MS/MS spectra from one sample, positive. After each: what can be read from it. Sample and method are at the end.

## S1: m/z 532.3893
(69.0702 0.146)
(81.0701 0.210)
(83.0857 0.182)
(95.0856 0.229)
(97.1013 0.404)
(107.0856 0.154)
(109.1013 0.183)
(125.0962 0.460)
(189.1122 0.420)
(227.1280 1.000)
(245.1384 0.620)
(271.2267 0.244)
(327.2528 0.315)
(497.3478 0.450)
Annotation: Fragments with one fitting formula: 109.1013 C8H13+, 107.0856 C8H11+, 97.1013 C7H13+, 95.0856 C7H11+, 83.0857 C6H11+, 81.0701 C6H9+, 69.0702 C5H9+. Formula: undetermined. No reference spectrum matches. Eluted at 321 s.

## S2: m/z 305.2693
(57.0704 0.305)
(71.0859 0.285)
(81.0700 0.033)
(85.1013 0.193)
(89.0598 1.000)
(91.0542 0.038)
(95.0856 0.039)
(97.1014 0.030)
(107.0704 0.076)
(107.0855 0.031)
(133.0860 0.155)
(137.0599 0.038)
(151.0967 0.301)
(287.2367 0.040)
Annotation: Tentatively 2-[2-(2-undecoxyethoxy)ethoxy]ethanol, CCCCCCCCCCCOCCOCCOCCO or a related isomer (C17H36O4, [M+H]+). Confidence 0.62. Eluted at 321 s.
Annotated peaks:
57.0704 C4H9+
71.0859 C5H11+
85.1013 C6H13+
107.0704 C4H11O3+ loss of C13H26O
151.0967 C6H15O4+ loss of C11H22
Possible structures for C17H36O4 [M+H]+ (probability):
2-[2-(2-undecoxyethoxy)ethoxy]ethanol, CCCCCCCCCCCOCCOCCOCCO 62%
something else 38%

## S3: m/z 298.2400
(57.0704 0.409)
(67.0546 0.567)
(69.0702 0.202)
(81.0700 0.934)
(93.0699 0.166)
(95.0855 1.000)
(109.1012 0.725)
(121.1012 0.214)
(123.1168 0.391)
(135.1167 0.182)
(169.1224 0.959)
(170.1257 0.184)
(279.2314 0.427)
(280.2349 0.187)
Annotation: Fragments with one fitting formula: 95.0855 C7H11+, 93.0699 C7H9+, 81.0700 C6H9+, 69.0702 C5H9+, 67.0546 C5H7+, 57.0704 C4H9+. Formula: undetermined. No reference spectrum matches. Eluted at 321 s.

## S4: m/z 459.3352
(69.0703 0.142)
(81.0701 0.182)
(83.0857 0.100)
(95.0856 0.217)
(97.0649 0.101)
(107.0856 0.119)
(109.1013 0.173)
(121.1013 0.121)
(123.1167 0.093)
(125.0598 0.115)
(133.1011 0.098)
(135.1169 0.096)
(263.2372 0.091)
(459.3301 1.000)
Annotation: Fragments with one fitting formula: 135.1169 C10H15+, 123.1167 C9H15+, 109.1013 C8H13+, 107.0856 C8H11+, 97.0649 C6H9O+, 95.0856 C7H11+, 83.0857 C6H11+, 81.0701 C6H9+, 69.0703 C5H9+. Formula: undetermined. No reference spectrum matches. Eluted at 322 s.

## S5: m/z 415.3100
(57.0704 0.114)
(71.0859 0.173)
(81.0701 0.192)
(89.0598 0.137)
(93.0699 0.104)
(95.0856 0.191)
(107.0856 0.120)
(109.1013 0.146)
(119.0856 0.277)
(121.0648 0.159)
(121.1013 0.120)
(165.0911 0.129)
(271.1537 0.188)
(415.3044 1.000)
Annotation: Fragments with one fitting formula: 119.0856 C9H11+, 109.1013 C8H13+, 107.0856 C8H11+, 95.0856 C7H11+, 93.0699 C7H9+, 89.0598 C4H9O2+, 81.0701 C6H9+, 71.0859 C5H11+, 57.0704 C4H9+. Commonly read as 89.0598 (polyethylene glycol unit), though other structures fit. Formula: undetermined. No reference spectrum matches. Eluted at 323 s.

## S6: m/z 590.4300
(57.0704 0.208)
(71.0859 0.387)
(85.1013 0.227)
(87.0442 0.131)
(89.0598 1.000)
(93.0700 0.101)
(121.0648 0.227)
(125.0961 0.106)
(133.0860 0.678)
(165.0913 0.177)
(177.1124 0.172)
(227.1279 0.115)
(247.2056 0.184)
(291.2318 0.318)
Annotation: C31H60NO9+; most likely C31H56O9 as [M+NH4]+. No structure assigned. Confidence 0.72. Eluted at 323 s.
Annotated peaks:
57.0704 C4H9+
71.0859 C5H11+
85.1013 C6H13+
87.0442 C4H7O2+
93.0700 C7H9+
121.0648 C8H9O+
165.0913 C10H13O2+
227.1279 C12H19O4+
247.2056 C17H27O+
291.2318 C19H31O2+
Possible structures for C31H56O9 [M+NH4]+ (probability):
CCCCCCCCCc1ccc(OCCOCCOCCOCCOCCOCCOCCOCCO)cc1 22%
CCCCCCC(C)(C)c1ccc(OCCOCCOCCOCCOCCOCCOCCOCCO)cc1 5%
something else 73%

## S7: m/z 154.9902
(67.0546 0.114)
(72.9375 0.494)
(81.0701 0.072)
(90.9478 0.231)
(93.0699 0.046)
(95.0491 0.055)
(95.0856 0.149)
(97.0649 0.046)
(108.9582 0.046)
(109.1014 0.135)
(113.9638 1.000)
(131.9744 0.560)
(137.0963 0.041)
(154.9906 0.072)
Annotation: Reads as inorganic or metal-containing ion. Confidence 0.80. Eluted at 324 s.

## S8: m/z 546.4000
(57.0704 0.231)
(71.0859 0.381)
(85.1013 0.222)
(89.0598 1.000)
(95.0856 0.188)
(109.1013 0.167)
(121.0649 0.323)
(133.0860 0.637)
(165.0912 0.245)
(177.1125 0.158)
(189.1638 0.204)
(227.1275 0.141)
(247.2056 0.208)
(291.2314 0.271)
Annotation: [M+NH4]+ of C29H52O8; best candidate, uncertain: CCCCCCCCCc1ccc(OCCOCCOCCOCCOCCOCCOCCO)cc1. Class: Phenol ethers. Confidence 0.51. Eluted at 324 s.
Annotated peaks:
57.0704 C4H9+
71.0859 C5H11+
85.1013 C6H13+
95.0856 C7H11+
109.1013 C8H13+
121.0649 C8H9O+
165.0912 C10H13O2+
189.1638 C14H21+
227.1275 C12H19O4+
247.2056 C17H27O+
291.2314 C19H31O2+
Possible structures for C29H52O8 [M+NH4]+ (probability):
CCCCCCCCCc1ccc(OCCOCCOCCOCCOCCOCCOCCO)cc1 51%
CCCCCCC(C)(C)c1ccc(OCCOCCOCCOCCOCCOCCOCCO)cc1 9%
CCC(C)CCC(CC)c1ccc(OCCOCCOCCOCCOCCOCCOCCO)cc1 4%
something else 36%

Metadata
Organism or sample type: Homo sapiens
Instrument: Q Exactive
Clinical group: healthy
Method: C18 positive ESI, Q Exactive
Extract: ethanol-water (9:1)
Material: arm skin
Title: Amerindians UrbanizationGradient
